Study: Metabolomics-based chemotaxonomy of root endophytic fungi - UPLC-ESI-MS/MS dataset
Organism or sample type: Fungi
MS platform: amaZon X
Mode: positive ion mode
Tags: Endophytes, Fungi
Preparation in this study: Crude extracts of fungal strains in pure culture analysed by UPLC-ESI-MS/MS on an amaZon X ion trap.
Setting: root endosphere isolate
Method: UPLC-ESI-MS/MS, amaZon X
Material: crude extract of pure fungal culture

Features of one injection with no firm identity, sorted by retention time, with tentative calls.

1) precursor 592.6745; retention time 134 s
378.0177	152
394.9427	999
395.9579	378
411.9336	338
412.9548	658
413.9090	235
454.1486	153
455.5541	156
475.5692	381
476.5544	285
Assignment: Reads as inorganic or metal-containing ion. (p = 0.65)

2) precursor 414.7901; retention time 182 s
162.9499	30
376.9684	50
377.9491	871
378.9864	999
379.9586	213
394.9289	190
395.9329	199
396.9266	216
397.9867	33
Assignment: Reads as inorganic or metal-containing ion. (p = 0.65)

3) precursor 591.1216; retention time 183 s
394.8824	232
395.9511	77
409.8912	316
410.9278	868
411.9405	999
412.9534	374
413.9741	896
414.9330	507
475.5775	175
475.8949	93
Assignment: Reads as inorganic or metal-containing ion. (p = 0.65)

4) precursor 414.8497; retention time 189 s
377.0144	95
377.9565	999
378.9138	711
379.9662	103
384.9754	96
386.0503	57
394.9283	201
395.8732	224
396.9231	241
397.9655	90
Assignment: Reads as inorganic or metal-containing ion. (p = 0.65)

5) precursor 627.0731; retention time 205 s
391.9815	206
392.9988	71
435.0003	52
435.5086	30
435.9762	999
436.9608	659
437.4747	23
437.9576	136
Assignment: Reads as inorganic or metal-containing ion. (p = 0.65)

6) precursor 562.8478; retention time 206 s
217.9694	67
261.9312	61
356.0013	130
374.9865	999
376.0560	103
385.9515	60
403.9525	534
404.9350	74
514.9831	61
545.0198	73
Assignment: Reads as inorganic or metal-containing ion. (p = 0.65)

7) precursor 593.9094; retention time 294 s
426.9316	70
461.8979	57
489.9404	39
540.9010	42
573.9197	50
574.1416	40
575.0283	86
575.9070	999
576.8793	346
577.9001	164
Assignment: Reads as inorganic or metal-containing ion. (p = 0.65)

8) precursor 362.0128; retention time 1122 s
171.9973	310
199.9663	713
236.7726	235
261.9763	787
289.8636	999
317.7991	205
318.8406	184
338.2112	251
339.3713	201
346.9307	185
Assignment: Reads as inorganic or metal-containing ion. (p = 0.65)

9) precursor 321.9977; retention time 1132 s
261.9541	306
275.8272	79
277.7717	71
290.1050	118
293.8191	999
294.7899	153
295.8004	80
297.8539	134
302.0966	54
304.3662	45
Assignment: Reads as inorganic or metal-containing ion. (p = 0.65)

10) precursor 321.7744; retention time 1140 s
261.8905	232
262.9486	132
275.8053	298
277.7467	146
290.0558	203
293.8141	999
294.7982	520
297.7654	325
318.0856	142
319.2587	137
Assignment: Reads as inorganic or metal-containing ion. (p = 0.65)
